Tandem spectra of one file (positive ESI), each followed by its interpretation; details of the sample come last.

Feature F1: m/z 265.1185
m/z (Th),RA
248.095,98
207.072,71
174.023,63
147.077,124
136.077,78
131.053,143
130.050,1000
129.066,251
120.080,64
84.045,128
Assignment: [M+H]+ of C13H16N2O4; best candidate, uncertain: Phenylacetylglutamine, NC(=O)CCC(NC(=O)Cc1ccccc1)C(=O)O. This scan alone may not settle the call. Elutes at 2.3 min.
Ranked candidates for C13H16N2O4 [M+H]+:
- Phenylacetylglutamine, NC(=O)CCC(NC(=O)Cc1ccccc1)C(=O)O (52%)
- none of these (48%)
Fragment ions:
- m/z 147.077 C5H11N2O3+ (loss of C8H6O)
- m/z 130.050 C5H8NO3+ (loss of C8H9NO)
- m/z 129.066 C5H9N2O2+ (loss of C8H8O2)
- m/z 84.045 C4H6NO+ (loss of C9H11NO3)

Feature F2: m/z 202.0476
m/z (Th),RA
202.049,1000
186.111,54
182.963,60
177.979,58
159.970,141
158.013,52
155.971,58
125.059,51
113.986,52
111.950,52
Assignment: Ion formula C9H9NNaO3+; adduct and structure open. Another ion of the same compound would help confirm this. Elutes at 2.4 min.

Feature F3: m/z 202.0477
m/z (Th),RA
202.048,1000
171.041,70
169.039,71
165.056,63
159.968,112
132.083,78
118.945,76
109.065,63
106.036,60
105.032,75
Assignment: Best ion formula, uncertain: C9H9NNaO3+. Another ion of the same compound would help confirm this. Elutes at 2.4 min.

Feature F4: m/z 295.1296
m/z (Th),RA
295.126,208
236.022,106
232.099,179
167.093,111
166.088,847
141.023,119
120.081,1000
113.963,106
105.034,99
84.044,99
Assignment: [M+H]+ of C14H18N2O5; best candidate, uncertain: Glutamylphenylalanine, NC(CCC(=O)NC(Cc1ccccc1)C(=O)O)C(=O)O. Elutes at 2.4 min.

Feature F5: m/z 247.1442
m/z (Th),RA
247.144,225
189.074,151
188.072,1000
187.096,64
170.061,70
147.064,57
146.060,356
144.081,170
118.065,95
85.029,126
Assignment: Ion formula C14H19N2O2+; adduct and structure open. This scan alone may not settle the call. Elutes at 2.4 min.

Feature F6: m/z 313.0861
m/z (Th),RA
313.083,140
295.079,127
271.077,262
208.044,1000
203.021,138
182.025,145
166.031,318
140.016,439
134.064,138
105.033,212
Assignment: Best ion formula, uncertain: C13H17N2O5S+. This scan alone may not settle the call. Elutes at 2.4 min.

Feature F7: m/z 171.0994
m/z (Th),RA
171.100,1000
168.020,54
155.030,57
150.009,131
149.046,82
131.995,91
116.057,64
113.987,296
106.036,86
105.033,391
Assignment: Best ion formula, uncertain: C7H16NaO3+. Another ion of the same compound would help confirm this. Elutes at 2.4 min.

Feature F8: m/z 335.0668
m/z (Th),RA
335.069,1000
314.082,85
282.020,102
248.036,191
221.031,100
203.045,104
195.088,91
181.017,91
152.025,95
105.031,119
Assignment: [M+Na]+ of C13H16N2O5S; best candidate, uncertain: Acetaminophen mercapturate, CC(=O)Nc1ccc(O)c(SCC(NC(C)=O)C(=O)O)c1. Another ion of the same compound would help confirm this. Elutes at 2.4 min.
Fragment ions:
- m/z 335.069 precursor
- m/z 248.036 C10H11NNaO3S+ (loss of C3H5NO2)
- m/z 195.088 C11H12N2Na+ (loss of C2H4O5S)
- m/z 181.017 C5H9O5S+ (loss of C8H7N2Na)
- m/z 105.031 C5H6NaO+

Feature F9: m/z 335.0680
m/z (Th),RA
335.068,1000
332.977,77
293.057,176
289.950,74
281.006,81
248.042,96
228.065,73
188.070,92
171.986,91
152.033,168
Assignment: Ion formula C13H16N2NaO5S+; adduct and structure open. Another ion of the same compound would help confirm this. Elutes at 2.5 min.

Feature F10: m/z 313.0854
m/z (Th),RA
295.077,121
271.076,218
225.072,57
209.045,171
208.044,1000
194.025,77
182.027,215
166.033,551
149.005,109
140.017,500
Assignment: Ion formula C13H17N2O5S+; adduct and structure open. Elutes at 2.5 min.

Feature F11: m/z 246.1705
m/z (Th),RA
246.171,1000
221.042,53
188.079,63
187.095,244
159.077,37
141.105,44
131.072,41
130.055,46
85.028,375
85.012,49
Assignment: Ion formula C12H24NO4+; adduct and structure open. Elutes at 2.5 min.

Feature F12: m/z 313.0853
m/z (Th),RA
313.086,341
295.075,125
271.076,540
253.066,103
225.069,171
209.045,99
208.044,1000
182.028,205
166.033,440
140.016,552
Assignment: [M+H]+ of C13H16N2O5S; best candidate, uncertain: Acetaminophen mercapturate, CC(=O)Nc1ccc(O)c(SCC(NC(C)=O)C(=O)O)c1. Class: Carboxylic acids and derivatives. Elutes at 2.5 min.
Ranked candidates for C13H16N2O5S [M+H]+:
- Acetaminophen mercapturate, CC(=O)Nc1ccc(O)c(SCC(NC(C)=O)C(=O)O)c1 (53%)
- none of these (47%)
Fragment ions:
- m/z 313.086 precursor
- m/z 295.075 C13H15N2O4S+ (loss of H2O)
- m/z 271.076 C11H15N2O4S+ (loss of C2H2O)
- m/z 225.069 C10H13N2O2S+ (loss of C3H4O3)
- m/z 208.044 C10H10NO2S+ (loss of C3H7NO3)
- m/z 140.016 C6H6NOS+ (loss of C7H11NO4)

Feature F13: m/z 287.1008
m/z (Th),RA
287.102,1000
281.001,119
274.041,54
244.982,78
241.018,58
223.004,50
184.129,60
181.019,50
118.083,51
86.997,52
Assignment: Best ion formula, uncertain: C13H16N2NaO4+. This scan alone may not settle the call. Elutes at 2.5 min.

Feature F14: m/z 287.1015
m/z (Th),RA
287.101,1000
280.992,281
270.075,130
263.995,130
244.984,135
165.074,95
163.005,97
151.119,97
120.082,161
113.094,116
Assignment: Best ion formula, uncertain: C13H16N2NaO4+. This scan alone may not settle the call. Elutes at 2.6 min.

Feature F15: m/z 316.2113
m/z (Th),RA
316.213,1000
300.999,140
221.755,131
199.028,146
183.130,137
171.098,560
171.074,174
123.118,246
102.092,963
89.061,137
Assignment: Best ion formula, uncertain: C16H30NO5+. This scan alone may not settle the call. Elutes at 2.6 min.

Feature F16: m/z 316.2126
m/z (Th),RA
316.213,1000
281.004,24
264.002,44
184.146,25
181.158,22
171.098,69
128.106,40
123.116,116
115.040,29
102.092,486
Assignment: Best ion formula, uncertain: C16H30NO5+. This scan alone may not settle the call. Elutes at 2.6 min.
Fragment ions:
- m/z 316.213 precursor
- m/z 181.158 C12H21O+ (loss of C4H9NO4)
- m/z 123.116 C9H15+ (loss of C7H15NO5)
- m/z 115.040 C5H7O3+
- m/z 102.092 C5H12NO+

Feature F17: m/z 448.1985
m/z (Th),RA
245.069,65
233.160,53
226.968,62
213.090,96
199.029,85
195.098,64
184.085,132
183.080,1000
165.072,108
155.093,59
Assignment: Best ion formula, uncertain: C24H26N5O4+. Elutes at 2.6 min.
Fragment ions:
- m/z 183.080 C13H11O+
- m/z 155.093 C6H11N4O+

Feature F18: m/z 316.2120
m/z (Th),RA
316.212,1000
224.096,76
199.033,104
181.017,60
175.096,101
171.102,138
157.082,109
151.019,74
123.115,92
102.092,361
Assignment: C16H30NO5+; most likely C16H29NO5 as [M+H]+. No structure assigned. Elutes at 2.7 min.

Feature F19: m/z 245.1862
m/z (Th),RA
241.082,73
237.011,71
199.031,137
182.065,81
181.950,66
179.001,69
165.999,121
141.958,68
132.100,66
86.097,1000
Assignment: C12H25N2O3+; most likely C12H24N2O3 as [M+H]+. No structure assigned. Class: Carboxylic acids and derivatives. Elutes at 2.7 min.
Ranked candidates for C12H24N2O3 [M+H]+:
- Leucylleucine, CC(C)CC(N)C(=O)NC(CC(C)C)C(=O)O (15%)
- H-Leu-Ile-OH, CCC(C)C(NC(=O)C(N)CC(C)C)C(=O)O (8%)
- none of these (77%)
Fragment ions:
- m/z 86.097 C5H12N+ (loss of C7H13NO3)

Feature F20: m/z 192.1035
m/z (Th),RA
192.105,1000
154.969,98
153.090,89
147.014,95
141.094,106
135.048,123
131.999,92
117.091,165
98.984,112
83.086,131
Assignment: Low-mass fragments fit 117.091 C6H13O2+, 83.086 C6H11+. Elutes at 2.7 min.

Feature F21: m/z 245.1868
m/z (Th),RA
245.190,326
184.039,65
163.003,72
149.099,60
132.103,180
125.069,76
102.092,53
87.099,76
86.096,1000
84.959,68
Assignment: C12H25N2O3+; most likely C12H24N2O3 as [M+H]+. No structure assigned. Class: Carboxylic acids and derivatives. Elutes at 2.7 min.
Ranked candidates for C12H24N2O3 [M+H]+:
- Leucylleucine, CC(C)CC(N)C(=O)NC(CC(C)C)C(=O)O (17%)
- H-Leu-Ile-OH, CCC(C)C(NC(=O)C(N)CC(C)C)C(=O)O (4%)
- none of these (79%)
Fragment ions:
- m/z 132.103 C6H14NO2+ (loss of C6H11NO)
- m/z 102.092 C5H12NO+ (loss of C7H13NO2)
- m/z 86.096 C5H12N+ (loss of C7H13NO3)

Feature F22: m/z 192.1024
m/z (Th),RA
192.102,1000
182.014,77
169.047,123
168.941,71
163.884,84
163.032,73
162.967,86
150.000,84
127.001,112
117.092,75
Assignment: Ion formula C11H14NO2+; adduct and structure open. This scan alone may not settle the call. Elutes at 2.7 min.

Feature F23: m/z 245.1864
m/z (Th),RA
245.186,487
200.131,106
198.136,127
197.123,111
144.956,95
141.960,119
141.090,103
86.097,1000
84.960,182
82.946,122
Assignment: C12H25N2O3+; most likely C12H24N2O3 as [M+H]+. No structure assigned. Elutes at 2.8 min.
Ranked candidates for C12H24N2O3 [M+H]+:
- Leucylleucine, CC(C)CC(N)C(=O)NC(CC(C)C)C(=O)O (22%)
- H-Leu-Ile-OH, CCC(C)C(NC(=O)C(N)CC(C)C)C(=O)O (8%)
- H-Ile-Leu-OH, CCC(C)C(N)C(=O)NC(CC(C)C)C(=O)O (4%)
- none of these (66%)
Fragment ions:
- m/z 245.186 precursor
- m/z 86.097 C5H12N+ (loss of C7H13NO3)

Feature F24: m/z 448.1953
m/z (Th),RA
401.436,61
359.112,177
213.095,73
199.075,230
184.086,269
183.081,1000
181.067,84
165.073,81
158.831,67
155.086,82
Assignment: Best ion formula, uncertain: C23H30NO8+. This scan alone may not settle the call. Elutes at 2.8 min.
Fragment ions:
- m/z 199.075 C13H11O2+
- m/z 183.081 C13H11O+
- m/z 155.086 C12H11+

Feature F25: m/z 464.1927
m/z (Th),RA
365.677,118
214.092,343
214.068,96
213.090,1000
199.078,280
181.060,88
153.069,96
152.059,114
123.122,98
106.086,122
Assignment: Not annotated. Elutes at 2.8 min.

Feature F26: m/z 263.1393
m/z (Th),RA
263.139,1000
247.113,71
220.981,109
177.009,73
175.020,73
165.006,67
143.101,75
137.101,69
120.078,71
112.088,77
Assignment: Best ion formula, uncertain: C14H19N2O3+. This scan alone may not settle the call. Elutes at 2.8 min.

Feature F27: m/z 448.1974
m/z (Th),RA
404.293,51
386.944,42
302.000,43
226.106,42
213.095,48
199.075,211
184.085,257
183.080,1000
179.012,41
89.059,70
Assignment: Best ion formula, uncertain: C23H30NO8+. Elutes at 2.8 min.
Fragment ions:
- m/z 199.075 C13H11O2+
- m/z 183.080 C13H11O+
- m/z 89.059 C4H9O2+

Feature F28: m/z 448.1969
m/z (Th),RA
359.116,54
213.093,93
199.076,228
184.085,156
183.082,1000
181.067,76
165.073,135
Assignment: Best ion formula, uncertain: C23H30NO8+. This scan alone may not settle the call. Elutes at 2.8 min.

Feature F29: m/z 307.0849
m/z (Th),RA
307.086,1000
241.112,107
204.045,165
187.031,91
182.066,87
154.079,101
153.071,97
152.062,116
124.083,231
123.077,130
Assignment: Ion formula C13H15N4O3S+; adduct and structure open. This scan alone may not settle the call. Elutes at 2.8 min.

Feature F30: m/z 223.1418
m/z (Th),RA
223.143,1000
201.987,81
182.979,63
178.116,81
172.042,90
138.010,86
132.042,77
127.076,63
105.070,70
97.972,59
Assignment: Best ion formula, uncertain: C10H20N2NaO2+. Another ion of the same compound would help confirm this. Elutes at 2.9 min.

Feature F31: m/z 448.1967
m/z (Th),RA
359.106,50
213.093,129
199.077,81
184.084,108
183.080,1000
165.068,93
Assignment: Best ion formula, uncertain: C23H30NO8+. This scan alone may not settle the call. Elutes at 2.9 min.
Fragment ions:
- m/z 183.080 C13H11O+

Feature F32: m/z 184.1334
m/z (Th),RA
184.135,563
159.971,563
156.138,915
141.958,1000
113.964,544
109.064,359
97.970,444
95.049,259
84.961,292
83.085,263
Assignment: Ion formula C10H18NO2+; adduct and structure open. Some main peaks are unassigned, so the spectrum may be mixed. Elutes at 2.9 min.

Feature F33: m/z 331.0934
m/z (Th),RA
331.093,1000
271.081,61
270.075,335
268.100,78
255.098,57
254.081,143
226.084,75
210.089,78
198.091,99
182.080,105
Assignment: Best ion formula, uncertain: C16H15N2O6+. Elutes at 2.9 min.
Ranked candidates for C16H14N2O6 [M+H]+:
- COC(=O)c1c(C)nc(C)c(C(=O)O)c1-c1ccccc1[N+](=O)[O-] (39%)
- none of these (61%)
Fragment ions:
- m/z 331.093 precursor
- m/z 270.075 C15H12NO4+ (loss of CH3NO2)
- m/z 254.081 C15H12NO3+ (loss of CH3NO3)
- m/z 198.091 C13H12NO+ (loss of C3H3NO5)

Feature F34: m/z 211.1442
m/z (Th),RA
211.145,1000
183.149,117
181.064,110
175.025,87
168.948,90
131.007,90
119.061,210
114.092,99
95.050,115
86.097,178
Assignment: Best ion formula, uncertain: C11H19N2O2+. Elutes at 2.9 min.

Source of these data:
Organism or sample type: Homo sapiens
Mass spectrometer: maXis 4G
Preparation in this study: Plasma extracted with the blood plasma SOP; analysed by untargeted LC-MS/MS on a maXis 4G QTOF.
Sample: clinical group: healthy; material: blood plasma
Title: Nobel twin study blood plasma
Tags: blood, serum, twins, NAFLD, Cirrhosis
